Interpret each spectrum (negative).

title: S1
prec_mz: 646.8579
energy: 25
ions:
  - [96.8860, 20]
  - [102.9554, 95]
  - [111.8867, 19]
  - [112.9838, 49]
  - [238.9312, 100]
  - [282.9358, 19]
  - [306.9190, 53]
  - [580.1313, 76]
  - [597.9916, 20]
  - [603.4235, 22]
Reads as inorganic or metal-containing ion. Confidence 0.80. Retention 817 s.

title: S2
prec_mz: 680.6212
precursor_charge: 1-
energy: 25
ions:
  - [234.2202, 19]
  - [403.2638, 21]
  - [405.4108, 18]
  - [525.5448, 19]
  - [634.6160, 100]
Best ion formula, uncertain: C42H82NO5-. This scan alone may not settle the call. Confidence 0.77. Retention 818 s.
Peaks:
  405.4108 = C28H53O-
  634.6160 = C41H80NO3- (CH2O2 lost)

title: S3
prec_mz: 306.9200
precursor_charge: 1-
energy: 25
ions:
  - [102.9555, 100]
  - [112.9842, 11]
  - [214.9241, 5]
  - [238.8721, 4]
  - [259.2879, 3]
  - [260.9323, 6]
Reads as inorganic or metal-containing ion. Confidence 0.80. Retention 818 s.

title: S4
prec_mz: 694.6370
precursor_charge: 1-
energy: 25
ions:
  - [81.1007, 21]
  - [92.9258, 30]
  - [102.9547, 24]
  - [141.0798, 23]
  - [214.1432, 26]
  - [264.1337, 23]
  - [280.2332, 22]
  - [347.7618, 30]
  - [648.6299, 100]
Best ion formula, uncertain: C43H84NO5-. This scan alone may not settle the call. Some main peaks are unassigned, so the spectrum may be mixed. Retention 818 s.

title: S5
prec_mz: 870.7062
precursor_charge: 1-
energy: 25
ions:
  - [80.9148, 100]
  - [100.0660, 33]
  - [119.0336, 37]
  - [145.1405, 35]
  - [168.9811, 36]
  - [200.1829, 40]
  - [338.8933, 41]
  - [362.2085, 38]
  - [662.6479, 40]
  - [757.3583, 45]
Ion formula C50H96NO10-; adduct and structure open. This scan alone may not settle the call. Some main peaks are unassigned, so the spectrum may be mixed. Retention 818 s.

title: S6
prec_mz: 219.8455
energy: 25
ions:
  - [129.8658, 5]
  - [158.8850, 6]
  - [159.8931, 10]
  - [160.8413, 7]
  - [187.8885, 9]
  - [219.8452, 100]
Reads as inorganic or metal-containing ion. Confidence 0.80. Retention 819 s.

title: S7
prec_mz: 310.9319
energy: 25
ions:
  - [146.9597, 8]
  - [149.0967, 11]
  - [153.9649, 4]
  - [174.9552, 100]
Reads as inorganic or metal-containing ion. Confidence 0.65. The spectrum may be mixed. Retention 819 s.

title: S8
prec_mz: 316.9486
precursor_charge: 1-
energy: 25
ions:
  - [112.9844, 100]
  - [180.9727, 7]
Reads as salt cluster ion (C5HO6F6Na2-). Confidence 0.95. Retention 819 s.

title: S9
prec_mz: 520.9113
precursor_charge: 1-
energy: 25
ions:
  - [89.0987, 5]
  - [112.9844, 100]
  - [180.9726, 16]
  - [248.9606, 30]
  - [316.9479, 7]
Reads as inorganic or metal-containing ion. Confidence 0.80. Retention 819 s.

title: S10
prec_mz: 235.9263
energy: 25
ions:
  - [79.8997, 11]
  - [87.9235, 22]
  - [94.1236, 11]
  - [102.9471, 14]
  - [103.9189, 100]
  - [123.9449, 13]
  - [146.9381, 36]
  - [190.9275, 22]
Reads as inorganic or metal-containing ion. Confidence 0.80. Retention 819 s.

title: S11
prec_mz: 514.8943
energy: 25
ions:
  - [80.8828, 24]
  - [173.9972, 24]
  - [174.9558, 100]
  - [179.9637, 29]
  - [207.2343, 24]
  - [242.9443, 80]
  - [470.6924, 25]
Reads as inorganic or metal-containing ion. Confidence 0.65. Retention 820 s.

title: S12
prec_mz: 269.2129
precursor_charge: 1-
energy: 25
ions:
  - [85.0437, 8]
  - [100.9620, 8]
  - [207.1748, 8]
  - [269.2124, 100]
Best ion formula, uncertain: C16H29O3-. This scan alone may not settle the call. Retention 820 s.

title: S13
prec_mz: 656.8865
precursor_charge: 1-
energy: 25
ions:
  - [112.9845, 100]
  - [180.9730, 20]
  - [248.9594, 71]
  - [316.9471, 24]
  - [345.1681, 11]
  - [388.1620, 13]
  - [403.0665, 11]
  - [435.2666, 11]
Reads as inorganic or metal-containing ion. Confidence 0.80. Retention 821 s.

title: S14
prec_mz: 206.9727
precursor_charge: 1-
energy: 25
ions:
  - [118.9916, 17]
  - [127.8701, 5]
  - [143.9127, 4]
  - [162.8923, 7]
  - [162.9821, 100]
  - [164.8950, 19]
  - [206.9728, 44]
Reads as inorganic or metal-containing ion. Confidence 0.80. Retention 821 s.

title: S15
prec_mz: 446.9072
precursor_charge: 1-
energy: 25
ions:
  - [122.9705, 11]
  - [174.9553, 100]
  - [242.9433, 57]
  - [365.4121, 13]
Reads as inorganic or metal-containing ion. Confidence 0.65. Retention 821 s.

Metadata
Organism or sample type: Homo sapiens
Acquired on: Thermo Q Exactive Orbitrap
Preparation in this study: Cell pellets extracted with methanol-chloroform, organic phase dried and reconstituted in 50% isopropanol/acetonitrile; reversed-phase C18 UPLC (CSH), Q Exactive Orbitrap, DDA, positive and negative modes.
Medium: DMEM with 10% fetal bovine serum
Genotype: STBD1 knockdown (shSTBD1)
Extract: methanol-chloroform lipid extraction
Method: negative ion mode
Strain: RCC4
Material: renal cancer cells
Title: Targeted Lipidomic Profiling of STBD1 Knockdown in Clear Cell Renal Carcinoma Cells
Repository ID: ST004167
